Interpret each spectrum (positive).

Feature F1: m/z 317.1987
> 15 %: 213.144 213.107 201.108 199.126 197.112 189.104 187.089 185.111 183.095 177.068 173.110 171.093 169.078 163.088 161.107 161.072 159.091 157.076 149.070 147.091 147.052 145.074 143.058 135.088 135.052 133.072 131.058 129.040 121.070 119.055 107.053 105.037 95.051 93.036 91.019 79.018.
Small ions: 161.107 C10H13N2+, 157.076 C10H9N2+, 79.018 C5H3O+. No confident formula. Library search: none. RT = 4.3 min

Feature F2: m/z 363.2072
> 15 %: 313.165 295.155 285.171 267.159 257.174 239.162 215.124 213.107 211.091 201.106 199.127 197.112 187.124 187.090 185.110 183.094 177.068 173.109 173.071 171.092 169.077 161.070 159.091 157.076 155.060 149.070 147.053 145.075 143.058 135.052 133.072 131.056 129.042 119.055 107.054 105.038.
Small ions: 171.092 C11H11N2+, 169.077 C11H9N2+, 157.076 C10H9N2+. No confident formula. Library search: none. RT = 4.3 min

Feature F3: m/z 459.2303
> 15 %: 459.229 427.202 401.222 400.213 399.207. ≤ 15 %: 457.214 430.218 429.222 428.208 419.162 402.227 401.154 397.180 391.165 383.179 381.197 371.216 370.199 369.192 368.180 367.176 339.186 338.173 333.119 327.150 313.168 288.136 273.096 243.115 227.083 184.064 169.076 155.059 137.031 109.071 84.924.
Mass differences fit CH4O to 427.202, C2H4O2 to 399.207. No confident formula. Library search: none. RT = 4.6 min

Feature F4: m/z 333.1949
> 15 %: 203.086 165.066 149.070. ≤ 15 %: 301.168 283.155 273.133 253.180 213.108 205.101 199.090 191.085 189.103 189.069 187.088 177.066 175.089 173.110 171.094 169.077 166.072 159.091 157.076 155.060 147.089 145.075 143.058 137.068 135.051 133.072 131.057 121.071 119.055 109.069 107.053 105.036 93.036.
Small ions: 159.091 C10H11N2+, 157.076 C10H9N2+. No confident formula. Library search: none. RT = 4.7 min

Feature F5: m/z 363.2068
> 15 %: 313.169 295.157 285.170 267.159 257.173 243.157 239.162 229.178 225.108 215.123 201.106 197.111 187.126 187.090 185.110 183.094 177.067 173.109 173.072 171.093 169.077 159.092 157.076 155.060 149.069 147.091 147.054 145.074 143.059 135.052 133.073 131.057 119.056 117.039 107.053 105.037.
Small ions: 159.092 C10H11N2+, 157.076 C10H9N2+. No confident formula. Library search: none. RT = 4.2 min

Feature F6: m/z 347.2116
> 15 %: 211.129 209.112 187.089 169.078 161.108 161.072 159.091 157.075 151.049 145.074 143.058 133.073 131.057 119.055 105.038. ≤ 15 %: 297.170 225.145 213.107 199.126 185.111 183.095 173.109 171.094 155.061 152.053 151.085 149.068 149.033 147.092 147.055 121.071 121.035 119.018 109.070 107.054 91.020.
Small ions: 155.061 C10H7N2+, 147.092 C9H11N2+. No confident formula. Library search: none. RT = 4.8 min

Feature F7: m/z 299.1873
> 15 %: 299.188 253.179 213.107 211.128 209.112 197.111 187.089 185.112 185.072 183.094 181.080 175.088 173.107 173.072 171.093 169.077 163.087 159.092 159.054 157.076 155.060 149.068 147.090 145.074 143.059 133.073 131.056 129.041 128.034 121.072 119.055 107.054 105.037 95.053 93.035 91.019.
Small ions: 173.107 C11H13N2+, 157.076 C10H9N2+. No confident formula. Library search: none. RT = 4.6 min

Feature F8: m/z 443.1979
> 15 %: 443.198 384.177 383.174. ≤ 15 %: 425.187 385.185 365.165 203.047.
Tentative formulas, best first: C27H27N2O4+ 0.43. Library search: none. RT = 4.0 min

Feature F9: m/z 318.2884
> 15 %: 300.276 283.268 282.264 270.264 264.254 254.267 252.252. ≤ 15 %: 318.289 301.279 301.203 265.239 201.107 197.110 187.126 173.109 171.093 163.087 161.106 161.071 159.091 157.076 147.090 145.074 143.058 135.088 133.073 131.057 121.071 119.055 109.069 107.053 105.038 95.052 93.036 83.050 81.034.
Mass differences fit H2O to 300.276. Small ions: 83.050 C5H7O+, 81.034 C5H5O+. No confident formula. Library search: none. RT = 4.7 min

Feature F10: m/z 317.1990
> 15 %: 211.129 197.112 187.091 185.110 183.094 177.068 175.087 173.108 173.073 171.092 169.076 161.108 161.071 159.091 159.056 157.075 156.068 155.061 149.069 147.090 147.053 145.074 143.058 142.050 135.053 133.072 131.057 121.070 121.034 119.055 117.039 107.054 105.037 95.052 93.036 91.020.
Small ions: 159.091 C10H11N2+, 155.061 C10H7N2+. No confident formula. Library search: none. RT = 4.9 min

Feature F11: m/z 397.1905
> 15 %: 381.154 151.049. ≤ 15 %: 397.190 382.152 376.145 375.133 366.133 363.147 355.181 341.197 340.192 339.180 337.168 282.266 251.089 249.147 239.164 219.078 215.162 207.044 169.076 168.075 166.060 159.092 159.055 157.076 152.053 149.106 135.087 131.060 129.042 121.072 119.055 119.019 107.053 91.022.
Mass differences fit C2H4O2 to 337.168. Small ions: 159.092 C10H11N2+. No confident formula. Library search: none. RT = 4.7 min

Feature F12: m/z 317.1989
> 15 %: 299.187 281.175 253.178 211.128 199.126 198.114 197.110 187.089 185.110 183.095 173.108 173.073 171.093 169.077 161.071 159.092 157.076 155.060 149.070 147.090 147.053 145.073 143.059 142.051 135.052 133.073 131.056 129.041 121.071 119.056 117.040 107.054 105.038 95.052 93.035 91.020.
Mass differences fit H2O to 299.187. Small ions: 173.108 C11H13N2+, 159.092 C10H11N2+, 157.076 C10H9N2+. No confident formula. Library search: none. RT = 4.5 min

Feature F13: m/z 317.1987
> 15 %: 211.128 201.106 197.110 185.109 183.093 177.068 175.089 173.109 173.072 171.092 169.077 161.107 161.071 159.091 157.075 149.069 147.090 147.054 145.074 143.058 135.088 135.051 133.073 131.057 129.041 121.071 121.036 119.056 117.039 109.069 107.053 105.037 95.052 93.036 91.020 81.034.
Small ions: 171.092 C11H11N2+, 169.077 C11H9N2+, 161.107 C10H13N2+, 81.034 C5H5O+. No confident formula. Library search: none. RT = 4.8 min

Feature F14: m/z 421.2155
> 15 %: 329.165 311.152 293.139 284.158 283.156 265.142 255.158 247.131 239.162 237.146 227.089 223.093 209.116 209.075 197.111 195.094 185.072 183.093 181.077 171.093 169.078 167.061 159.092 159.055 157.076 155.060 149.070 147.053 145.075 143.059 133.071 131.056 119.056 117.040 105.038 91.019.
Small ions: 159.092 C10H11N2+, 157.076 C10H9N2+. No confident formula. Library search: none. RT = 4.0 min

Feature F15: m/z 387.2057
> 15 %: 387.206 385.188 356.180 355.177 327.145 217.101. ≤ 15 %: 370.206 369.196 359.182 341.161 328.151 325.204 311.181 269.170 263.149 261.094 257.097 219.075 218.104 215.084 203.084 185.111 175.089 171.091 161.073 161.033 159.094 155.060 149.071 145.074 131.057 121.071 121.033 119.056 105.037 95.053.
Small ions: 171.091 C11H11N2+, 149.071 C8H9N2O+. No confident formula. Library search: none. RT = 4.8 min

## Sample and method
Species: Sarcophyton glaucum
MS platform: maXis
Preparation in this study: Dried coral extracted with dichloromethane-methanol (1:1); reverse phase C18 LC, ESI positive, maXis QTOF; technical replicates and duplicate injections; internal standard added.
Sample metadata: setting: Peleliu; material: soft coral crude extract; strain: S. glaucum clade F; method: C18 reverse phase, ESI positive, maXis; extract: dichloromethane-methanol (1:1); latitude and longitude as deposited: 6.98 N, 134.22 E
Study: Sarcophyton coral samples from Palau
MassIVE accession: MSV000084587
